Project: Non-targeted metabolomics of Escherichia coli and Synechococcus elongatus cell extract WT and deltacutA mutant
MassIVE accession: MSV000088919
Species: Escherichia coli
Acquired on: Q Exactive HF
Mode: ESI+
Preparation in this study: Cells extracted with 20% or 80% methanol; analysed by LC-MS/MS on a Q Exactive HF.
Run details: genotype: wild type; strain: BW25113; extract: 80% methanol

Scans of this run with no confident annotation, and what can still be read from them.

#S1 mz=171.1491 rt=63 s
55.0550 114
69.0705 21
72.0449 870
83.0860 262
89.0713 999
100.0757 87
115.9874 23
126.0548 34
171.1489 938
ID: Ion C9H19N2O+, likely [M+H]+ of C9H18N2O; structure open. (p = 0.90).
Fragment ions: m/z 55.0550 C4H7+ | m/z 72.0449 C3H6NO+ | m/z 83.0860 C6H11+ | m/z 89.0713 C3H9N2O+ | m/z 100.0757 C5H10NO+ | m/z 171.1489 C9H19N2O+ precursor
Structure candidates for C9H18N2O [M+H]+, most likely first: 0.28 3-Cyclohexyl-1,1-dimethylurea, CN(C)C(=O)NC1CCCCC1 | 0.72 something else

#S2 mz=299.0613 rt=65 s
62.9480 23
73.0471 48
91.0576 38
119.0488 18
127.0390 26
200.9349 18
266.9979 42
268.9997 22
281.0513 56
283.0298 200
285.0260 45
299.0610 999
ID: Reads as metal adduct ion. (p = 0.52)

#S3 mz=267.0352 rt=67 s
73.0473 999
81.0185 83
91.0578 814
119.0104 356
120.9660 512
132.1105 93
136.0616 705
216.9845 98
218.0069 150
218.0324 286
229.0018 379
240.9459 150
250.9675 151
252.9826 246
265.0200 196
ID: Reads as siloxane background ion. This scan alone may not settle the call. (p = 0.93)

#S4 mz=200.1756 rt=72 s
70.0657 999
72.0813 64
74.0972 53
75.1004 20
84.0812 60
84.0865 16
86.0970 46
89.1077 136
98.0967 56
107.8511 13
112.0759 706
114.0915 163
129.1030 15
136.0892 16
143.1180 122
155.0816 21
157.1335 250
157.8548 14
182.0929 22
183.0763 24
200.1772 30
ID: Ion C10H22N3O+, likely [M+H]+ of C10H21N3O; structure open. (p = 0.72).
Fragment ions: m/z 70.0657 C4H8N+ | m/z 72.0813 C4H10N+ | m/z 74.0972 C4H12N+ | m/z 84.0812 C5H10N+ | m/z 86.0970 C5H12N+ | m/z 89.1077 C4H13N2+ | m/z 98.0967 C6H12N+ | m/z 112.0759 C6H10NO+ | m/z 114.0915 C6H12NO+ | m/z 143.1180 C7H15N2O+ | m/z 157.1335 C8H17N2O+ | m/z 200.1772 C10H22N3O+ precursor

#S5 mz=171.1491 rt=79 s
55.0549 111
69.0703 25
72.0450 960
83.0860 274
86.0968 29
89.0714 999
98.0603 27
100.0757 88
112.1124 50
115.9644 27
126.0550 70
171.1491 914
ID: Ion C9H19N2O+, likely [M+H]+ of C9H18N2O; structure open. (p = 0.90).
Fragment ions: m/z 55.0549 C4H7+ | m/z 72.0450 C3H6NO+ | m/z 83.0860 C6H11+ | m/z 89.0714 C3H9N2O+ | m/z 100.0757 C5H10NO+ | m/z 112.1124 C7H14N+ | m/z 171.1491 C9H19N2O+ precursor
Structure candidates for C9H18N2O [M+H]+, most likely first: 0.28 3-Cyclohexyl-1,1-dimethylurea, CN(C)C(=O)NC1CCCCC1 | 0.72 something else

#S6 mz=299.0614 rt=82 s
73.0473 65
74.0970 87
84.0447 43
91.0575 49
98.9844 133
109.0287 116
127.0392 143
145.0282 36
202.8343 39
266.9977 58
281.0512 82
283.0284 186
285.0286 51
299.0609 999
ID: Precursor loses H2O to 281.0512. By mass alone: 84.0447 C4H6NO+, 74.0970 C4H12N+. No confident formula. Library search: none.

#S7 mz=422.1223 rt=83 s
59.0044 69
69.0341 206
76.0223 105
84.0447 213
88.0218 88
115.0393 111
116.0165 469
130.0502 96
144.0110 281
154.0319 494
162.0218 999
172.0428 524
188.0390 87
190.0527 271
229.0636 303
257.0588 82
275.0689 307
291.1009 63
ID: Ion C15H24N3O9S+, likely [M+H]+ of C15H23N3O9S; structure open. Likely class: Carboxylic acids and derivatives. (p = 0.78).
Fragment ions: m/z 69.0341 C4H5O+ | m/z 76.0223 C2H6NS+ | m/z 84.0447 C4H6NO+ | m/z 88.0218 C3H6NS+ | m/z 115.0393 C5H7O3+ | m/z 116.0165 C4H6NOS+ | m/z 130.0502 C5H8NO3+ | m/z 144.0110 C5H6NO2S+ | m/z 154.0319 C7H8NOS+ | m/z 162.0218 C5H8NO3S+ | m/z 172.0428 C7H10NO2S+ | m/z 257.0588 C10H13N2O4S+ | m/z 275.0689 C10H15N2O5S+ | m/z 291.1009 C11H19N2O5S+
Structure candidates for C15H23N3O9S [M+H]+, most likely first: 0.05 CC(SCC(NC(=O)CCC(N)C(=O)O)C(=O)NCC(=O)O)C(C=O)C(=O)O (in silico) | 0.05 NC(CCC(=O)NC(CSC1CC(=O)C(O)C1O)C(=O)NCC(=O)O)C(=O)O | 0.90 something else

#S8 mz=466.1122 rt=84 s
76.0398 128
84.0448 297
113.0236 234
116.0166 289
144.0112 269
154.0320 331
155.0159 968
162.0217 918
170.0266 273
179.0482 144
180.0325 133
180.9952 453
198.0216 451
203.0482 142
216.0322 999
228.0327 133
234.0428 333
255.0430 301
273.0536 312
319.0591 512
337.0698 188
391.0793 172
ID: Ion C16H24N3O11S+, likely [M+H]+ of C16H23N3O11S; structure open. Likely class: Carboxylic acids and derivatives. (p = 0.86).
Fragment ions: m/z 76.0398 C2H6NO2+ | m/z 84.0448 C4H6NO+ | m/z 113.0236 C5H5O3+ | m/z 116.0166 C4H6NOS+ | m/z 144.0112 C5H6NO2S+ | m/z 154.0320 C7H8NOS+ | m/z 155.0159 C7H7O2S+ | m/z 162.0217 C5H8NO3S+ | m/z 170.0266 C7H8NO2S+ | m/z 179.0482 C5H11N2O3S+ | m/z 180.0325 C5H10NO4S+ | m/z 180.9952 C8H5O3S+ | m/z 198.0216 C8H8NO3S+ | m/z 203.0482 C7H11N2O3S+ | m/z 216.0322 C8H10NO4S+ | m/z 228.0327 C9H10NO4S+ | m/z 234.0428 C8H12NO5S+ | m/z 273.0536 C10H13N2O5S+ | m/z 319.0591 C11H15N2O7S+ | m/z 337.0698 C11H17N2O8S+

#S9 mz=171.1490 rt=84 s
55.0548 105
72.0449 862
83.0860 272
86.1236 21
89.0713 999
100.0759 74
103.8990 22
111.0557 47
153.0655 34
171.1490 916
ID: Ion C9H19N2O+, likely [M+H]+ of C9H18N2O; structure open. (p = 0.90).
Fragment ions: m/z 55.0548 C4H7+ | m/z 72.0449 C3H6NO+ | m/z 83.0860 C6H11+ | m/z 89.0713 C3H9N2O+ | m/z 100.0759 C5H10NO+ | m/z 171.1490 C9H19N2O+ precursor
Structure candidates for C9H18N2O [M+H]+, most likely first: 0.28 3-Cyclohexyl-1,1-dimethylurea, CN(C)C(=O)NC1CCCCC1 | 0.72 something else

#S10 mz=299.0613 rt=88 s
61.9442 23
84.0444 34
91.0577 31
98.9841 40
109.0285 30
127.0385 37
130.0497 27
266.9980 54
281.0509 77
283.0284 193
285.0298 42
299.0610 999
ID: Reads as metal adduct ion. (p = 0.52)

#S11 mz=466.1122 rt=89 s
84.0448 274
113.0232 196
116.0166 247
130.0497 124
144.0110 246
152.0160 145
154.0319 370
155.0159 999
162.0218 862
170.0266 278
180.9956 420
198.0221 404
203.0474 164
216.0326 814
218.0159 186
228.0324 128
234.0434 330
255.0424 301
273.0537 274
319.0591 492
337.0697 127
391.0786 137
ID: Ion C16H24N3O11S+, likely [M+H]+ of C16H23N3O11S; structure open. Likely class: Carboxylic acids and derivatives. (p = 0.86).
Fragment ions: m/z 84.0448 C4H6NO+ | m/z 113.0232 C5H5O3+ | m/z 116.0166 C4H6NOS+ | m/z 130.0497 C5H8NO3+ | m/z 144.0110 C5H6NO2S+ | m/z 152.0160 C7H6NOS+ | m/z 154.0319 C7H8NOS+ | m/z 155.0159 C7H7O2S+ | m/z 162.0218 C5H8NO3S+ | m/z 170.0266 C7H8NO2S+ | m/z 180.9956 C8H5O3S+ | m/z 198.0221 C8H8NO3S+ | m/z 216.0326 C8H10NO4S+ | m/z 228.0324 C9H10NO4S+ | m/z 234.0434 C8H12NO5S+ | m/z 273.0537 C10H13N2O5S+ | m/z 319.0591 C11H15N2O7S+ | m/z 337.0697 C11H17N2O8S+

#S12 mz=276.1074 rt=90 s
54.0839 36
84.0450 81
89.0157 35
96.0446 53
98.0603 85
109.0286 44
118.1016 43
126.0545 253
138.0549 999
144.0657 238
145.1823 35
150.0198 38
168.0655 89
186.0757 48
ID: [M+H-H2O]+ of C11H19NO8, probably N-Acetylmuramic Acid, CC(=O)NC1C(O)OC(CO)C(O)C1OC(C)C(=O)O. Likely class: Organooxygen compounds. (p = 0.77).
Fragment ions: m/z 84.0450 C4H6NO+ | m/z 96.0446 C5H6NO+ | m/z 98.0603 C5H8NO+ | m/z 109.0286 C6H5O2+ | m/z 126.0545 C6H8NO2+ | m/z 138.0549 C7H8NO2+ | m/z 144.0657 C6H10NO3+ | m/z 168.0655 C8H10NO3+ | m/z 186.0757 C8H12NO4+
Structure candidates, most likely first: 0.77 N-Acetylmuramic Acid, CC(=O)NC1C(O)OC(CO)C(O)C1OC(C)C(=O)O as [M+H-H2O]+ | 0.13 CC(O)=NC1C2OCC(O2)C(O)C1OC(C)C(=O)O as [M+H]+ | 0.10 something else

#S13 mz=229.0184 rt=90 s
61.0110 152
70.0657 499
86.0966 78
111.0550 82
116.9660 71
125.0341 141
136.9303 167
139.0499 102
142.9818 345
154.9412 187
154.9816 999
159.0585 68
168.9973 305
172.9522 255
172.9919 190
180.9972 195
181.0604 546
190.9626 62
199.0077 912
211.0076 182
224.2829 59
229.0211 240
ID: Precursor loses H2O to 211.0076, CH2O to 199.0077, C2H4O2 to 168.9973. No confident formula. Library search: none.

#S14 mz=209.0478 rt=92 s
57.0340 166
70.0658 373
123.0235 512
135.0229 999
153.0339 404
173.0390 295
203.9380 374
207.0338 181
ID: Reads as calcium adduct ion (CaC9H13O3+). (p = 0.51)

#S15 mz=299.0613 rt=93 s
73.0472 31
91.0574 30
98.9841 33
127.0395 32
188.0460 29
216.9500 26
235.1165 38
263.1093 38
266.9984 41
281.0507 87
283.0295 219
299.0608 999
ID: Precursor loses H2O to 281.0507. No confident formula. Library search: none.

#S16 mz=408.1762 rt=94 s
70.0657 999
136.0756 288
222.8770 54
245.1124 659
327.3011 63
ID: [M+H]+ of C19H25N3O7; a weak lead is Tyr-Pro-Glu, NC(Cc1ccc(O)cc1)C(=O)N1CCCC1C(=O)NC(CCC(=O)O)C(=O)O or something close to it. (p = 0.52).
Fragment ions: m/z 70.0657 C4H8N+ | m/z 136.0756 C8H10NO+
Structure candidates for C19H25N3O7 [M+H]+, most likely first: 0.36 Tyr-Pro-Glu, NC(Cc1ccc(O)cc1)C(=O)N1CCCC1C(=O)NC(CCC(=O)O)C(=O)O | 0.64 something else

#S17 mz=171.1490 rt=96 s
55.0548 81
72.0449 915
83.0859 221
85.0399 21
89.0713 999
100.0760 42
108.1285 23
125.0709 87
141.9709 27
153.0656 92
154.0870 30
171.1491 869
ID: Ion C9H19N2O+, likely [M+H]+ of C9H18N2O; structure open. (p = 0.89).
Fragment ions: m/z 55.0548 C4H7+ | m/z 72.0449 C3H6NO+ | m/z 83.0859 C6H11+ | m/z 89.0713 C3H9N2O+ | m/z 100.0760 C5H10NO+ | m/z 171.1491 C9H19N2O+ precursor
Structure candidates for C9H18N2O [M+H]+, most likely first: 0.28 3-Cyclohexyl-1,1-dimethylurea, CN(C)C(=O)NC1CCCCC1 | 0.72 something else

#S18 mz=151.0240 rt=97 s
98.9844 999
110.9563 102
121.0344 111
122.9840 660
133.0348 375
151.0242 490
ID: Reads as inorganic or metal-containing ion. This scan alone may not settle the call. (p = 0.78)

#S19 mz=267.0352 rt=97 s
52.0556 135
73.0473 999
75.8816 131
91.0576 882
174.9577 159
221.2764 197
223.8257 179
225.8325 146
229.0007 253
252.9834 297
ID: Reads as siloxane background ion. This scan alone may not settle the call. (p = 0.93)

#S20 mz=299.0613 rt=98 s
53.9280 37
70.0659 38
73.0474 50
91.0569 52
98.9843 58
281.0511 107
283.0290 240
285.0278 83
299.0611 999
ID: Reads as metal adduct ion. (p = 0.52)

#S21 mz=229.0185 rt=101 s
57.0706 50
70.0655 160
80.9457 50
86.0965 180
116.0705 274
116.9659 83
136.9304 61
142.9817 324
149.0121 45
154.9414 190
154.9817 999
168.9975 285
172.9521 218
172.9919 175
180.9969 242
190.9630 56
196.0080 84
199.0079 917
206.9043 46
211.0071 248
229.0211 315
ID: Precursor loses CH2O to 199.0079, C2H4O2 to 168.9975. No confident formula. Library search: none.

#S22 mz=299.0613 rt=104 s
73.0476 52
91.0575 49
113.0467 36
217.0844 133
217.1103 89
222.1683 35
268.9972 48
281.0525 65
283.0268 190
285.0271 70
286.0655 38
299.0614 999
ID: Reads as metal adduct ion. (p = 0.52)
